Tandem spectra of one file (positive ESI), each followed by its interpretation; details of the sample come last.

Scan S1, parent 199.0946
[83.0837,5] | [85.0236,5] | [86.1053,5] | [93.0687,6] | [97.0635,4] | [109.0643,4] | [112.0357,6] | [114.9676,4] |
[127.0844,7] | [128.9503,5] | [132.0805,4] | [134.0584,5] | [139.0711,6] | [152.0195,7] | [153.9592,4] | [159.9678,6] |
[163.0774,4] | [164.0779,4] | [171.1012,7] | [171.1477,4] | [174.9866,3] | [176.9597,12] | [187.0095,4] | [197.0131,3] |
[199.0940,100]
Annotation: Ion formula probably C8H16NaO4+. This ion alone may not settle the call. Observed at 42 s.

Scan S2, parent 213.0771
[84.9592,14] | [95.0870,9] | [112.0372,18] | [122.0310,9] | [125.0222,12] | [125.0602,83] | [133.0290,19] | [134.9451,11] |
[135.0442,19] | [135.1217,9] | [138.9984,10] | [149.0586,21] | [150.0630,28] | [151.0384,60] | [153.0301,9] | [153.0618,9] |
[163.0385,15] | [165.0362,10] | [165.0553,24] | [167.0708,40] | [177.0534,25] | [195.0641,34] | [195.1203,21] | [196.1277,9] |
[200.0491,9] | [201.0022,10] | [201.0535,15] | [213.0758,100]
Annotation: Losses from the precursor: CH2O2 to 167.0708. By mass alone: 167.0708 C9H11O3+, 125.0602 C7H9O2+. Observed at 54 s.

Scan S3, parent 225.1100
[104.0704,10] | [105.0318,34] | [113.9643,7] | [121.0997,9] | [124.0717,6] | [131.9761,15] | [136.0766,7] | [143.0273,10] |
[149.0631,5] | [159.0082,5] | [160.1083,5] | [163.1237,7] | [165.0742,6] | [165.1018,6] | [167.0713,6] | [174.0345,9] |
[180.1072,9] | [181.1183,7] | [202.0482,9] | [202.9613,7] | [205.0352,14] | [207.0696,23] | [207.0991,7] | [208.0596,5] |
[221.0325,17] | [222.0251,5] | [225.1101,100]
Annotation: Losses from the precursor: H2O to 207.0991. By mass alone: 160.1083 C6H14N3O2+, 104.0704 C4H10NO2+. Observed at 48 s.

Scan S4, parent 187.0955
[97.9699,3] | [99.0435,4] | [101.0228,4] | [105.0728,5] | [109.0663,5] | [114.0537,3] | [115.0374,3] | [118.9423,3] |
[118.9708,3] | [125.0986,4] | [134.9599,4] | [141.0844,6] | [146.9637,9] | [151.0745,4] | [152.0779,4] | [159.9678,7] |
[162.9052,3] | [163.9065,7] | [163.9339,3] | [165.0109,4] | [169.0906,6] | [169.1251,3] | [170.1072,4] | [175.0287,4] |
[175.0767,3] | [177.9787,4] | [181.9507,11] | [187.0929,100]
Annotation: Losses from the precursor: 2 H2O to 151.0745. By mass alone: 101.0228 C4H5O3+. Observed at 47 s.

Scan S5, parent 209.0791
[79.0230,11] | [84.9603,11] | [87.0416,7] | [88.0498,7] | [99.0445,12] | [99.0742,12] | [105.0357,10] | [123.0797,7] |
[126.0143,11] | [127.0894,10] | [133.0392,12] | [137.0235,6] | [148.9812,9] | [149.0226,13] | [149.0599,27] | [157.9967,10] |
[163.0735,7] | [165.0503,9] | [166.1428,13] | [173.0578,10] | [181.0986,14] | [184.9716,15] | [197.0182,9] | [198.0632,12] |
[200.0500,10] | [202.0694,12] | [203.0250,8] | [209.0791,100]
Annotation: Ion formula probably C9H14NaO4+. This scan alone may not settle the call. Much of the strong signal is not assigned to this ion. Observed at 48 s.

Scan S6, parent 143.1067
[85.0635,17] | [97.1022,12] | [107.0851,18] (C8H11+ (loss of 2 H2O)) | [125.0960,63] (C8H13O+ (loss of H2O)) | [126.1002,3] | [143.1066,100] (C8H15O2+ (precursor))
Annotation: Ion C8H15O2+, likely [M+H]+ of C8H14O2; structure open. This scan alone may not settle the call. Estimated probability 0.92. Observed at 56 s.
Ranked candidates for C8H14O2 [M+H]+: gamma-Octanolactone, CCCCC1CCC(=O)O1, p=9% | 3,6-Octanedione, CCC(=O)CCC(=O)CC, p=4% | 6-methylheptane-2,5-dione, CC(=O)CCC(=O)C(C)C, p=3% | 3-methylheptane-2,6-dione, CC(=O)CCC(C)C(C)=O, p=3% | 2,5-Octanedione, CCCC(=O)CCC(C)=O, p=3% | none of these, p=78%

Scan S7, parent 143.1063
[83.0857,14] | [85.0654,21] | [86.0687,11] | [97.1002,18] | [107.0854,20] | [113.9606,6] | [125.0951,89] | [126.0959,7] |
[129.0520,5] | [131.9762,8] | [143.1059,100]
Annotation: Ion formula C8H15O2+; adduct and structure open. This scan alone may not settle the call. Observed at 56 s.

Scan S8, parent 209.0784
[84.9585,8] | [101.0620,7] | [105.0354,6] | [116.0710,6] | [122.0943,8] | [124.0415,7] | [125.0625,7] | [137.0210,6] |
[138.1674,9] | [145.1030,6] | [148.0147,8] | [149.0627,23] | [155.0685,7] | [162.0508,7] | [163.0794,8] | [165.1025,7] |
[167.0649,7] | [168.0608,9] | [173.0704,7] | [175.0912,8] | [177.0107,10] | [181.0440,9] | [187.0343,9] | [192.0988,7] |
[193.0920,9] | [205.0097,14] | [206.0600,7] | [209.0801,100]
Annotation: Losses from the precursor: H2S to 175.0912. By mass alone: 116.0710 C5H10NO2+. Observed at 47 s.

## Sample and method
Organism or sample type: Homo sapiens
Instrument: maXis
This injection: material: feces
Data set: Danone fermentation study
MassIVE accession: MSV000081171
